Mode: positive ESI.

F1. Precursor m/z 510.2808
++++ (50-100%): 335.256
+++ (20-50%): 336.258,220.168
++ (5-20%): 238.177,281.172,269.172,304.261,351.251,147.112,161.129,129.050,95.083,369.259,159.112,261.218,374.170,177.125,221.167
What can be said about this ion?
Formula candidates: C28H41NNaO6+ (score 0.08, explains 96%). Neutral losses: C2H8NO4P to 369.259. It comes off at 4.6 min.

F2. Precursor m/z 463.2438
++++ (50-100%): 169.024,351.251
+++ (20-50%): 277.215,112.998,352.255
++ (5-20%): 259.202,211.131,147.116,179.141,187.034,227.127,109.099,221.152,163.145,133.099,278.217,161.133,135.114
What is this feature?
Fragments with one fitting formula: 147.116 C11H15+. It comes off at 5.0 min.

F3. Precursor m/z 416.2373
++++ (50-100%): 254.184 [C13H24N3O2+]
+++ (20-50%): 236.174 [C13H22N3O+]
++ (5-20%): 112.085 [C5H10N3+],255.188,95.060 [C5H7N2+],416.236 [C19H34N3O7+ (precursor)]
Best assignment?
C19H34N3O7+; most likely C19H33N3O7 as [M+H]+. No structure assigned. It comes off at 1.6 min.

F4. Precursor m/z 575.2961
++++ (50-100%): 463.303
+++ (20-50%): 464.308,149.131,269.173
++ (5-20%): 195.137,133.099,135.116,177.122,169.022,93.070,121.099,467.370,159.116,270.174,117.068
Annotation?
Fragments with one fitting formula: 169.022 C6H5N2O4+, 135.116 C10H15+, 93.070 C7H9+. It comes off at 7.8 min.

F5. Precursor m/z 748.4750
++++ (50-100%): 277.178 [C17H25O3+],589.445 [C36H61O6+]
+++ (20-50%): 137.058 [C8H9O2+],249.183 [C16H25O2+]
++ (5-20%): 590.448,278.181,231.172 [C16H23O+],351.215 [C20H31O5+],607.459,203.176 [C15H23+],313.273,109.099 [C8H13+],320.220 [C19H30NO3+],179.104 [C11H15O2+],352.217,165.091,314.276,138.063
Best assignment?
Tentative composition C38H71NO11P+. It comes off at 7.1 min.

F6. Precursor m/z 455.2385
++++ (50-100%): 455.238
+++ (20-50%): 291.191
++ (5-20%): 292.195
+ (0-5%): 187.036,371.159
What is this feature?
C25H36NaO6+; most likely C25H36O6 as [M+Na]+. No structure assigned. It comes off at 5.6 min.

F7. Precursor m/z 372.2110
++++ (50-100%): 210.158 [C11H20N3O+]
++ (5-20%): 211.160,372.210 [C17H30N3O6+ (precursor)],192.148 [C11H18N3+],95.060 [C5H7N2+],112.086 [C5H10N3+],163.036,193.153
What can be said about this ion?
C17H30N3O6+; most likely C17H29N3O6 as [M+H]+. No structure assigned. It comes off at 1.7 min.
Possible structures for C17H29N3O6 [M+H]+ (probability): CCCCCC(=O)NCCc1cncn1C1OC(CO)C(O)C(O)C1O (in silico) 0.13 | other 0.87

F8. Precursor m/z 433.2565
++++ (50-100%): 147.042 [C9H7O2+]
+++ (20-50%): 165.052 [C9H9O3+],251.198 [C16H27O2+]
++ (5-20%): 215.176 [C16H23+],233.188 [C16H25O+],121.099 [C9H13+],252.203,109.100 [C8H13+],135.115 [C10H15+],148.046,133.100 [C10H13+],145.098,151.112 [C10H15O+],107.084 [C8H11+],181.120 [C11H17O2+],95.084 [C7H11+],187.145 [C14H19+],191.177 [C14H23+]
What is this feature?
C25H37O6+; most likely C25H36O6 as [M+H]+. No structure assigned. It comes off at 5.6 min.

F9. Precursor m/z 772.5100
++++ (50-100%): 597.487 [C39H65O4+]
+++ (20-50%): 598.490,337.273
++ (5-20%): 180.137 [C11H18NO+],109.101 [C8H13+],135.114 [C10H15+],95.085 [C7H11+],220.167 [C14H22NO+],107.085 [C8H11+],133.099 [C10H13+],147.115 [C11H15+],317.245 [C21H33O2+],625.368,121.098 [C9H13+],145.098,599.492,624.368,261.218 [C18H29O+]
What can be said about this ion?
Probably PS 35:3, C41H74NO10P, as [M+H]+. It comes off at 7.9 min.

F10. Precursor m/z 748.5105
++++ (50-100%): 573.487 [C37H65O4+],574.489 [C33H69NO4P+]
+++ (20-50%): 220.167 [C14H22NO+],313.273 [C19H37O3+],392.182,318.145
++ (5-20%): 239.234 [C16H31O+],507.402 [C31H55O5+],575.494,374.172,317.246 [C21H33O2+],261.218 [C18H29O+],238.178 [C14H24NO2+],121.100 [C9H13+],282.275 [C18H36NO+],508.408 [C27H59NO5P+],109.100 [C8H13+],123.119
What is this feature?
C39H75NO10P+; most likely C39H74NO10P as [M+H]+. No structure assigned. Likely class: Glycerophospholipids. It comes off at 8.3 min.

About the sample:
Sample origin: Solanum lycopersicum
MS platform: maXis
Method: maXis QTOF, C18, positive mode
Dataset: 3D Nightshade MaXis
Accession: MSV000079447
